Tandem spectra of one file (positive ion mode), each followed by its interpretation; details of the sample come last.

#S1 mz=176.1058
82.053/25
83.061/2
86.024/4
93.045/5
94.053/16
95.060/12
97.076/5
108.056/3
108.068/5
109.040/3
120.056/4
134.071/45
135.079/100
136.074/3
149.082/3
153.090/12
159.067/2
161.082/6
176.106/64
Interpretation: Fragments with one fitting formula: 161.082 C8H9N4+, 134.071 C7H8N3+. Retention time: 11.8 min.

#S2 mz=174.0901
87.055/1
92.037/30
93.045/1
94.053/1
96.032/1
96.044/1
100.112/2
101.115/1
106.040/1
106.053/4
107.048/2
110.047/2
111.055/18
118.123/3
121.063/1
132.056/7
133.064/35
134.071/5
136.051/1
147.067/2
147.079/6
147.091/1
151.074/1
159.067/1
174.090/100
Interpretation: Precursor loses HCN to 147.079. Fragments with one fitting formula: 134.071 C7H8N3+, 132.056 C7H6N3+, 100.112 C6H14N+. Retention time: 11.8 min.

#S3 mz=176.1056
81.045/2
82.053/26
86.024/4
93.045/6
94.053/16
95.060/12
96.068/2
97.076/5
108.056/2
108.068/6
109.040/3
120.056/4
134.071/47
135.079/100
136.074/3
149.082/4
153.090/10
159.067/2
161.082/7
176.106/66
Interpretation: Fragments with one fitting formula: 161.082 C8H9N4+, 134.071 C7H8N3+. Retention time: 11.9 min.

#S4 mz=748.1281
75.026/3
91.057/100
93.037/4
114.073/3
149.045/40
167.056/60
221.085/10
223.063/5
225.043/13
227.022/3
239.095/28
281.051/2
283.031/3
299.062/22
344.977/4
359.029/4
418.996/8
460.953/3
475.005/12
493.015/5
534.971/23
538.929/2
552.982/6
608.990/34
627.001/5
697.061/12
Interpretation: Reads as siloxane background ion. Estimated probability 0.95. Retention time: 11.9 min.

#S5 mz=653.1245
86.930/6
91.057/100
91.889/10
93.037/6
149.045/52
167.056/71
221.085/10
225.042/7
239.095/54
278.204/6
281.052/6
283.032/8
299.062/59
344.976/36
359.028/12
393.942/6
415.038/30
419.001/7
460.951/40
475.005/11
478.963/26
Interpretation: Reads as siloxane background ion. Estimated probability 0.95. Retention time: 11.9 min.

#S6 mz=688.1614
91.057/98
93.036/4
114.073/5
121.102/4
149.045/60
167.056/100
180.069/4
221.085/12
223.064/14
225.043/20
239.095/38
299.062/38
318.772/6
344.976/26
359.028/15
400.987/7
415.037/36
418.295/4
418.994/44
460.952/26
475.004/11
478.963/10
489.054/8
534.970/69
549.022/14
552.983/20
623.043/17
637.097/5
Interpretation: Reads as siloxane background ion. Estimated probability 0.95. Retention time: 11.9 min.

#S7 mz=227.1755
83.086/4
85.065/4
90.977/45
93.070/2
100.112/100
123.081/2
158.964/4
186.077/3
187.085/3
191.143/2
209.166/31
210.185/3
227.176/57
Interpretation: Tentatively 1,8-diazacyclotetradecane-2,7-dione, O=C1CCCCC(=O)NCCCCCCN1 (C12H22N2O2, [M+H]+). Estimated probability 0.63. Retention time: 11.9 min.
Ranked candidates for C12H22N2O2 [M+H]+: 1,8-diazacyclotetradecane-2,7-dione, O=C1CCCCC(=O)NCCCCCCN1 0.63; none of these 0.37
Assigned peaks: 83.086: C6H11+; 100.112: C6H14N+; 209.166: C12H21N2O+ loss of H2O; 227.176: C12H23N2O2+ precursor

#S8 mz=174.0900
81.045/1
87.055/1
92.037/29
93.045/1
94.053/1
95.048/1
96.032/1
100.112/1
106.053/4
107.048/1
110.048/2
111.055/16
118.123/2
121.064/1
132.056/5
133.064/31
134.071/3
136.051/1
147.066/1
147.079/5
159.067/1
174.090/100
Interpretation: Precursor loses HCN to 147.079. Fragments with one fitting formula: 134.071 C7H8N3+, 132.056 C7H6N3+. Retention time: 12.0 min.

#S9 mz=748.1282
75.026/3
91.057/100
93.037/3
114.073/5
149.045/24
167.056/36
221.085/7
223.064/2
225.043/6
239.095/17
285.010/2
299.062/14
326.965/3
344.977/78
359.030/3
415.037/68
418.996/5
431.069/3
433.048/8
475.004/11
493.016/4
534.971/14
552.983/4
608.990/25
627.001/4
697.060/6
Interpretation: Reads as siloxane background ion. Estimated probability 0.95. Retention time: 12.0 min.

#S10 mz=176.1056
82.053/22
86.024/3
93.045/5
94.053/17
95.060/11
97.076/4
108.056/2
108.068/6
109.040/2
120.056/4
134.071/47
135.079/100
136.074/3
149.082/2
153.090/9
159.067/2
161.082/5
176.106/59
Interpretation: Fragments with one fitting formula: 161.082 C8H9N4+, 134.071 C7H8N3+. Retention time: 12.0 min.

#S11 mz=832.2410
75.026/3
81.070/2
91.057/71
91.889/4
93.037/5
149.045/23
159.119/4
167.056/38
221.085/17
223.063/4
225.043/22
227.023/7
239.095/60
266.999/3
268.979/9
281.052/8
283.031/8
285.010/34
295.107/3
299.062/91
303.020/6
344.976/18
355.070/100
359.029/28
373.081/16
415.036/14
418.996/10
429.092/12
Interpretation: Reads as siloxane background ion. Estimated probability 0.95. Retention time: 12.0 min.

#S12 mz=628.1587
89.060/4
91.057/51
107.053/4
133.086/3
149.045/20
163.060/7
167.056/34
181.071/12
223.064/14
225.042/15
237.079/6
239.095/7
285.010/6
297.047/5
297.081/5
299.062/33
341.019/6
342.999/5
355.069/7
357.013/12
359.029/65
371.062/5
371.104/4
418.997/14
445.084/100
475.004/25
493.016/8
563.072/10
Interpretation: Reads as siloxane background ion. Estimated probability 0.95. Retention time: 12.0 min.

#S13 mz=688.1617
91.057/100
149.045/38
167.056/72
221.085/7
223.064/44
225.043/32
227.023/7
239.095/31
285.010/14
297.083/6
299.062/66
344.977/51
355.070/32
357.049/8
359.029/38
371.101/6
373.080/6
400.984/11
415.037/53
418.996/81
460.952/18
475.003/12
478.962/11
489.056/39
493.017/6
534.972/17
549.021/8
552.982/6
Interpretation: Reads as siloxane background ion. Estimated probability 0.95. Retention time: 12.0 min.

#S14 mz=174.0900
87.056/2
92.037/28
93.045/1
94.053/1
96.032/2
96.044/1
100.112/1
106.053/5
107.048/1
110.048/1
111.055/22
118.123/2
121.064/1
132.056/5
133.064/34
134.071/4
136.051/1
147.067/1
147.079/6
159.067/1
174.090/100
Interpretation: Precursor loses HCN to 147.079. Fragments with one fitting formula: 134.071 C7H8N3+, 132.056 C7H6N3+. Retention time: 12.1 min.

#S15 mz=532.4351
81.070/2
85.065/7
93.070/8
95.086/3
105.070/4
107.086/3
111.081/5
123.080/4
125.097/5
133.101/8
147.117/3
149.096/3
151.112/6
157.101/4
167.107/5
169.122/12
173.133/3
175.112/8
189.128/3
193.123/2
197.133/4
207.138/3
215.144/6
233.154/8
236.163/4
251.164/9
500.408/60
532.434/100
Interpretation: Ion C33H58NO4+, likely [M+NH4]+ of C33H54O4; structure open. A better scan would help confirm this. Estimated probability 0.77. Retention time: 12.1 min.
Assigned peaks: 85.065: C5H9O+; 93.070: C7H9+; 95.086: C7H11+; 105.070: C8H9+; 107.086: C8H11+; 111.081: C7H11O+; 125.097: C8H13O+; 147.117: C11H15+; 151.112: C10H15O+; 157.101: C12H13+; 167.107: C10H15O2+; 169.122: C10H17O2+; 173.133: C13H17+; 175.112: C12H15O+; 189.128: C13H17O+; 197.133: C15H17+; 207.138: C13H19O2+; 215.144: C15H19O+; 233.154: C15H21O2+; 251.164: C15H23O3+; 532.434: C33H58NO4+ precursor

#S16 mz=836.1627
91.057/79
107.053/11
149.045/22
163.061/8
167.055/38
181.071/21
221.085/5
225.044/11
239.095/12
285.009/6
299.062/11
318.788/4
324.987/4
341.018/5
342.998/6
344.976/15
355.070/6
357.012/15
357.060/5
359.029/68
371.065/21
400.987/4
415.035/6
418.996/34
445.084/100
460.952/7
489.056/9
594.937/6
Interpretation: Fragments with one fitting formula: 163.061 C6H11O5+, 149.045 C5H9O5+. Retention time: 12.1 min.

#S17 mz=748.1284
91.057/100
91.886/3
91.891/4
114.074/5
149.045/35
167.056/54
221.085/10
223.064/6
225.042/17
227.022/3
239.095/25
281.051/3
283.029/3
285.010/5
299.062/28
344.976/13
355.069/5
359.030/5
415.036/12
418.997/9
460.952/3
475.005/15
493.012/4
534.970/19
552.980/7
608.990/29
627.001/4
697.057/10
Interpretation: Reads as siloxane background ion. Estimated probability 0.95. Retention time: 12.1 min.

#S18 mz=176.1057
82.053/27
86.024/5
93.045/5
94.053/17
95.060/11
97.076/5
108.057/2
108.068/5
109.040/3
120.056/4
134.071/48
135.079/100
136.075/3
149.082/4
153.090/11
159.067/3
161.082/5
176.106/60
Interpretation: Fragments with one fitting formula: 161.082 C8H9N4+, 134.071 C7H8N3+. Retention time: 12.1 min.

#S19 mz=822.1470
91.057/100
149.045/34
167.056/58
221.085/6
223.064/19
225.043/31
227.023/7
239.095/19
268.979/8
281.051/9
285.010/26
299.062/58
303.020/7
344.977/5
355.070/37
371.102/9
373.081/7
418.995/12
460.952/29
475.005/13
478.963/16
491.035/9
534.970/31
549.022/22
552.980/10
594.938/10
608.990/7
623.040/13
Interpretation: Reads as siloxane background ion. Estimated probability 0.95. Retention time: 12.1 min.

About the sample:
Source given for the study: environmental samples
Instrument: Q Exactive
Study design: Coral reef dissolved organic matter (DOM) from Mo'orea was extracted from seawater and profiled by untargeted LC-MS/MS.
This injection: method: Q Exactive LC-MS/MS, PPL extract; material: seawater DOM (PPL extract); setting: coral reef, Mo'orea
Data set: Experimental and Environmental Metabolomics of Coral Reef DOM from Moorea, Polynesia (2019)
